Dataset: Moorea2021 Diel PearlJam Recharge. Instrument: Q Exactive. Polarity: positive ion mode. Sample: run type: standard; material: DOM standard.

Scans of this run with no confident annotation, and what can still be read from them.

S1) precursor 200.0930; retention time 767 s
strong (>30%): 136.051 159.067 [C8H7N4+ (loss of C2H3N)] 200.093 [C10H10N5+ (precursor)] 160.075 [C8H8N4+•] 118.040 [C6H4N3+ (loss of C4H6N2)] 109.040
medium (5-30%): 133.063 [C7H7N3+•] 132.056 [C7H6N3+ (loss of C3H4N2)] 173.082 [C9H9N4+ (loss of HCN)] 90.977
Interpretation: Composition C10H10N5+; not identified further.

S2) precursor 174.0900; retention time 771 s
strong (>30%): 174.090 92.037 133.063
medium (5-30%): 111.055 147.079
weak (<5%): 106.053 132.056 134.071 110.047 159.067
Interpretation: Precursor loses HCN to 147.079. Low-mass fragments fit 134.071 C7H8N3+, 132.056 C7H6N3+.

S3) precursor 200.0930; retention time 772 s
strong (>30%): 136.051 160.075 [C8H8N4+•] 200.093 [C10H10N5+ (precursor)] 159.067 [C8H7N4+ (loss of C2H3N)] 118.040 [C6H4N3+ (loss of C4H6N2)] 109.040
medium (5-30%): 133.063 [C7H7N3+•] 173.082 [C9H9N4+ (loss of HCN)] 132.056 [C7H6N3+ (loss of C3H4N2)]
weak (<5%): 177.077
Interpretation: Composition C10H10N5+; not identified further.

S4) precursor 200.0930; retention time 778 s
strong (>30%): 136.051 200.093 [C10H10N5+ (precursor)] 160.075 [C8H8N4+•] 118.040 [C6H4N3+ (loss of C4H6N2)] 159.067 [C8H7N4+ (loss of C2H3N)] 109.040
medium (5-30%): 133.063 [C7H7N3+•] 132.056 [C7H6N3+ (loss of C3H4N2)] 173.082 [C9H9N4+ (loss of HCN)] 90.977
Interpretation: Composition C10H10N5+; not identified further.

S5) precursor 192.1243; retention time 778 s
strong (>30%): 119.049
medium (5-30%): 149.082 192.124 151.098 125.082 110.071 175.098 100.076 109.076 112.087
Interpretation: Tentative composition C9H14N5+.

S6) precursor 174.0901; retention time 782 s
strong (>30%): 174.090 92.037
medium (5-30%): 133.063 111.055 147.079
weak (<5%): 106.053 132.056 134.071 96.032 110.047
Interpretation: Precursor loses HCN to 147.079. Low-mass fragments fit 134.071 C7H8N3+, 132.056 C7H6N3+.

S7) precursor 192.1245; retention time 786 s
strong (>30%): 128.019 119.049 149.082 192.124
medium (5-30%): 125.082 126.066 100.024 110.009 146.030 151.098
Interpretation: Tentative composition C9H14N5+. This ion alone may not settle the call.

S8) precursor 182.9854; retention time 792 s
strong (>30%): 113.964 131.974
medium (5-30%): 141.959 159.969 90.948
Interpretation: Reads as inorganic or metal-containing ion.
